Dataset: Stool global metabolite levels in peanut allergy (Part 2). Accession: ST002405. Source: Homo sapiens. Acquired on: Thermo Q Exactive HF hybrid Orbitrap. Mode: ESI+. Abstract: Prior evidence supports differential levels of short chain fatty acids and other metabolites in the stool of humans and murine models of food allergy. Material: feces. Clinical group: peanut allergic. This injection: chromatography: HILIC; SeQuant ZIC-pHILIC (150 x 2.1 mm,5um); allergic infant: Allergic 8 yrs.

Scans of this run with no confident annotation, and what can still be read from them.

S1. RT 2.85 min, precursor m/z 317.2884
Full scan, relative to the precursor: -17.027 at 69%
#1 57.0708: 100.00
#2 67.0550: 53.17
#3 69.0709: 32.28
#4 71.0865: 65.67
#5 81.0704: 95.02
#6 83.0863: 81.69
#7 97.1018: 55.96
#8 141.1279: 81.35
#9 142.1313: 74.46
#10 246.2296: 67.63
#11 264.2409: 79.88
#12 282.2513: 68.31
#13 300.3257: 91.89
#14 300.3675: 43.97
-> Ion formula C18H38NO3+; adduct and structure open. What was isolated is the M+1 isotope of that ion.

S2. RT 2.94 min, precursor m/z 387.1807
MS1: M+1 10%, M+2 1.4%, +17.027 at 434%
#1 69.0343: 2.22
#2 79.0550: 6.62 <C6H7+>
#3 91.0549: 2.19
#4 93.0706: 2.49
#5 95.0498: 3.14
#6 103.0548: 3.75
#7 105.0704: 100.00 <C8H9+>
#8 119.0496: 2.28
#9 121.0651: 6.21 <C8H9O+>
#10 387.1797: 7.95 <C22H27O6+ precursor>
-> [M+H]+ of C22H26O6; best candidate, uncertain: Cc1ccc(C2OC3COC(c4ccc(C)cc4)OC3C(C(O)CO)O2)cc1.
Ranked candidates for C22H26O6 [M+H]+: 50% Cc1ccc(C2OC3COC(c4ccc(C)cc4)OC3C(C(O)CO)O2)cc1; 5% Cc1ccc(C2OCC(C3OC(c4ccc(C)cc4)OC3C(O)CO)O2)cc1; 4% Cc1ccc(C2OCC(C(O)C(O)C3COC(c4ccc(C)cc4)O3)O2)cc1; 41% something else

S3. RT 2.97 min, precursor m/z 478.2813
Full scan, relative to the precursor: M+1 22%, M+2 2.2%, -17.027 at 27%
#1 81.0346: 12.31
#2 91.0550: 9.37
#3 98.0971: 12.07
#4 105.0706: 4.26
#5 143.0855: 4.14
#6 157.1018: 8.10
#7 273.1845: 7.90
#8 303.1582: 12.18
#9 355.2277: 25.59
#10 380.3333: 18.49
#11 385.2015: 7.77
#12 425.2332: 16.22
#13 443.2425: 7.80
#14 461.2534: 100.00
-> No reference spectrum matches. Candidate ion formulas, none certain: C23H42N3NaO4P+, score 0.63; C26H40NO7+, score 0.36. Top candidate: [M+Na]+ of C23H42N3O4P. Under C23H42N3NaO4P+: fragment formulas: 461.2534 C23H39N2NaO4P+, 157.1018 C12H13+, 143.0855 C11H11+, 105.0706 C8H9+, 98.0971 C6H12N+, 91.0550 C7H7+, 81.0346 C5H5O+.

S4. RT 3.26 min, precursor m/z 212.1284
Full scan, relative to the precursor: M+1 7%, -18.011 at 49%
#1 55.0551: 23.65 <C4H7+>
#2 58.0662: 9.38 <C3H8N+>
#3 72.0818: 10.78 <C4H10N+>
#4 83.0863: 22.68 <C6H11+>
#5 98.0602: 3.56
#6 123.0114: 4.31
#7 124.1131: 3.44
#8 126.0916: 49.43 <C7H12NO+>
#9 138.1279: 4.20 <C9H16N+>
#10 166.1225: 16.12 <C10H16NO+>
#11 171.1497: 14.96
#12 194.1175: 100.00 <C11H16NO2+>
#13 209.1522: 8.56
#14 212.1286: 57.89 <C11H18NO3+ precursor>
-> Likely formula C11H17NO3 ([M+H]+, ion C11H18NO3+).

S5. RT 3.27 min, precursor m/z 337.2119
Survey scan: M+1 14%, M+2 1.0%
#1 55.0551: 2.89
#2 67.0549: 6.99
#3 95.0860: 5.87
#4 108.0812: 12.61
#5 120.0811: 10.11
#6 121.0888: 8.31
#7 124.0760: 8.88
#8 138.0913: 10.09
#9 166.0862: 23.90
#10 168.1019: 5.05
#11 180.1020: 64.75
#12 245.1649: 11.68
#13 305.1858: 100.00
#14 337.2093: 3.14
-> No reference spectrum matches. Candidate ion formulas, none certain: C18H29N2O4+, score 0.50. Precursor loses CH4O to 305.1858. Small ions: 138.0913 C8H12NO+, 124.0760 C7H10NO+, 120.0811 C8H10N+, 108.0812 C7H10N+, 95.0860 C7H11+, 67.0549 C5H7+.

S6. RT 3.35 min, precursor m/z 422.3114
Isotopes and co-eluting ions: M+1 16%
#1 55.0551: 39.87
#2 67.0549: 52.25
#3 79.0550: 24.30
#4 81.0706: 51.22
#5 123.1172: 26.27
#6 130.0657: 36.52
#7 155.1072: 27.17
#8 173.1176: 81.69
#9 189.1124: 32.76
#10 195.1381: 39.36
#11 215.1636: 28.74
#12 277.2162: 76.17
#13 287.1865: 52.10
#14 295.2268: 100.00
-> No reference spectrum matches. Candidate ion formulas, none certain: C21H44NO7+, score 0.62. Top candidate: [M+NH4]+ of C21H40O7. Under C21H44NO7+: peaks explained: 295.2268 C18H31O3+, 277.2162 C18H29O2+, 195.1381 C12H19O2+, 189.1124 C9H17O4+, 173.1176 C9H17O3+, 155.1072 C9H15O2+, 123.1172 C9H15+, 81.0706 C6H9+, 79.0550 C6H7+, 67.0549 C5H7+, 55.0551 C4H7+.

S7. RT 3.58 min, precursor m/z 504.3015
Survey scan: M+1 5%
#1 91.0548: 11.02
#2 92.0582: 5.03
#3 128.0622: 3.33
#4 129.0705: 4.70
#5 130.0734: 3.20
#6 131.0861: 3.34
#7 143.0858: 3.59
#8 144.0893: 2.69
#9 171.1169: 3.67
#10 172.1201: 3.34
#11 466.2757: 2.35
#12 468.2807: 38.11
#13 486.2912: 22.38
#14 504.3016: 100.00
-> Ion formula C27H44NaO7+; adduct and structure open. What was isolated is the M+1 isotope of that ion.

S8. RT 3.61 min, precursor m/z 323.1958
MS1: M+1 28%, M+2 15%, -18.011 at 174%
#1 67.0551: 6.59 <C5H7+>
#2 108.0812: 57.03 <C7H10N+>
#3 120.0813: 9.78 <C8H10N+>
#4 121.0890: 7.23
#5 124.0760: 25.95 <C7H10NO+>
#6 136.0754: 3.16
#7 164.0709: 7.01 <C9H10NO2+>
#8 166.0864: 14.72 <C9H12NO2+>
#9 168.1020: 100.00 <C9H14NO2+>
#10 180.1021: 51.46 <C10H14NO2+>
#11 182.0818: 15.28 <C9H12NO3+>
#12 245.1650: 5.71 <C15H21N2O+>
#13 305.1857: 48.39 <C17H25N2O3+>
#14 323.1976: 25.81 <C17H27N2O4+ precursor>
-> Tentative composition C17H27N2O4+.

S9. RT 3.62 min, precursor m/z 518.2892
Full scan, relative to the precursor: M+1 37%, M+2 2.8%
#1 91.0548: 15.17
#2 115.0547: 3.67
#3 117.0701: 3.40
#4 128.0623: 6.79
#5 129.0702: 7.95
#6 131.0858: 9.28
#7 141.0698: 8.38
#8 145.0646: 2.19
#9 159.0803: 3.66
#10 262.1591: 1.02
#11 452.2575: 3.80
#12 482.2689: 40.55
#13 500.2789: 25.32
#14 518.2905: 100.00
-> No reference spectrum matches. Candidate ion formulas, none certain: C32H40NO5+, score 0.72. Under C32H40NO5+: main product ions: 500.2789 C32H38NO4+, 482.2689 C32H36NO3+, 159.0803 C11H11O+, 145.0646 C10H9O+, 141.0698 C11H9+, 131.0858 C10H11+, 129.0702 C10H9+, 117.0701 C9H9+, 115.0547 C9H7+, 91.0548 C7H7+. Precursor loses H2O to 500.2789, 2 H2O to 482.2689.

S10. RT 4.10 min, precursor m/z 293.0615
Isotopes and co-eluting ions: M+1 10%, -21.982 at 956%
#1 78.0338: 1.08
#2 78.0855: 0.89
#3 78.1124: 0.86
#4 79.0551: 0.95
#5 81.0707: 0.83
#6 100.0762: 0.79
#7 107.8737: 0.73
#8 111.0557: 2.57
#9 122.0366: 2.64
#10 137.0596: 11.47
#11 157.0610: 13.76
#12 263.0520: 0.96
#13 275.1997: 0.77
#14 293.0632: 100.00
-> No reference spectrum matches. No confident formula. Small ions: 157.0610 C6H9N2O3+, 78.0338 C5H4N+.

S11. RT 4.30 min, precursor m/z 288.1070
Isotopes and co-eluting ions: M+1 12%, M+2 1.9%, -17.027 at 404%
#1 72.0815: 15.30
#2 78.9443: 3.22
#3 127.0391: 11.16 <C6H7O3+>
#4 143.1177: 13.07
#5 165.0545: 15.32 <C9H9O3+>
#6 171.1133: 14.03
#7 183.0649: 12.16 <C9H11O4+>
#8 193.0491: 9.11 <C10H9O4+>
#9 225.0751: 12.14
#10 235.0599: 10.42 <C12H11O5+>
#11 243.0858: 13.64
#12 253.0707: 30.83 <C12H13O6+>
#13 270.1349: 6.43
#14 271.0812: 100.00 <C12H15O7+>
-> Likely formula C12H14O7 ([M+NH4]+, ion C12H18NO7+).

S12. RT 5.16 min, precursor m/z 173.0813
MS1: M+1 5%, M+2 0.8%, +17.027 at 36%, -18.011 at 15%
#1 57.0344: 100.00 <C3H5O+>
#2 59.0500: 11.74 <C3H7O+>
#3 69.0343: 24.80 <C4H5O+>
#4 81.0706: 7.95 <C6H9+>
#5 83.0497: 3.96
#6 85.0290: 8.39 <C4H5O2+>
#7 87.0447: 13.27 <C4H7O2+>
#8 95.0497: 3.73
#9 97.0290: 60.45 <C5H5O2+>
#10 113.0601: 51.71 <C6H9O2+>
#11 115.0394: 22.35 <C5H7O3+>
#12 127.0756: 6.18 <C7H11O2+>
#13 155.0706: 18.16 <C8H11O3+>
#14 173.0798: 17.14 <C8H13O4+ precursor>
-> Tentative composition C8H13O4+.

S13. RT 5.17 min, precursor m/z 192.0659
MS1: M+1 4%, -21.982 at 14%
#1 86.0607: 5.09
#2 105.0010: 3.60
#3 128.0496: 14.22 <C9H6N+>
#4 132.0471: 8.94
#5 133.0320: 3.06
#6 146.0601: 100.00 <C9H8NO+>
#7 174.0554: 15.98 <C10H8NO2+>
#8 192.0653: 3.47 <C10H10NO3+ precursor>
-> [M+H]+ of C10H9NO3, probably (2-oxo-2,3-dihydro-1H-indol-3-yl)acetic acid, O=C(O)CC1C(O)=Nc2ccccc21. Likely class: Indoles and derivatives.
Ranked candidates for C10H9NO3 [M+H]+: 77% (2-oxo-2,3-dihydro-1H-indol-3-yl)acetic acid, O=C(O)CC1C(O)=Nc2ccccc21; 3% 4-hydroxy-1,2-dihydroquinoline-2-carboxylic acid, O=C(O)C1C=C(O)c2ccccc2N1; 20% something else

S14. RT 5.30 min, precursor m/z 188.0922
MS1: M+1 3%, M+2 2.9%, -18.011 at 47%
#1 55.0552: 7.32 <C4H7+>
#2 58.9959: 4.44
#3 82.0657: 28.00 <C5H8N+>
#4 84.0452: 6.70 <C4H6NO+>
#5 84.9307: 5.06
#6 86.0975: 5.06 <C5H12N+>
#7 100.0760: 5.33 <C5H10NO+>
#8 107.8743: 4.60
#9 114.0561: 4.42 <C5H8NO2+>
#10 128.0708: 54.79 <C6H10NO2+>
#11 142.0322: 42.21
#12 142.0865: 78.32 <C7H12NO2+>
#13 170.0815: 44.38 <C8H12NO3+>
#14 188.0918: 100.00 <C8H14NO4+ precursor>
-> Likely formula C8H13NO4 ([M+H]+, ion C8H14NO4+).

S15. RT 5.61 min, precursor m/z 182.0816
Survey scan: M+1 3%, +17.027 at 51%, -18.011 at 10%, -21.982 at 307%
#1 91.0548: 13.99 <C7H7+>
#2 94.0657: 2.93 <C6H8N+>
#3 108.0813: 6.35 <C7H10N+>
#4 109.0527: 7.46 <C6H7NO+•>
#5 110.0607: 2.65 <C6H8NO+>
#6 118.0654: 3.77 <C8H8N+>
#7 122.0602: 14.54 <C7H8NO+>
#8 129.0551: 8.58 <C6H9O3+>
#9 132.0193: 2.81
#10 136.0760: 30.69 <C8H10NO+>
#11 146.0600: 24.08 <C9H8NO+>
#12 154.0867: 6.43 <C8H12NO2+>
#13 164.0706: 42.77 <C9H10NO2+>
#14 182.0814: 100.00 <C9H12NO3+ precursor>
-> Likely formula C9H11NO3 ([M+H]+, ion C9H12NO3+).
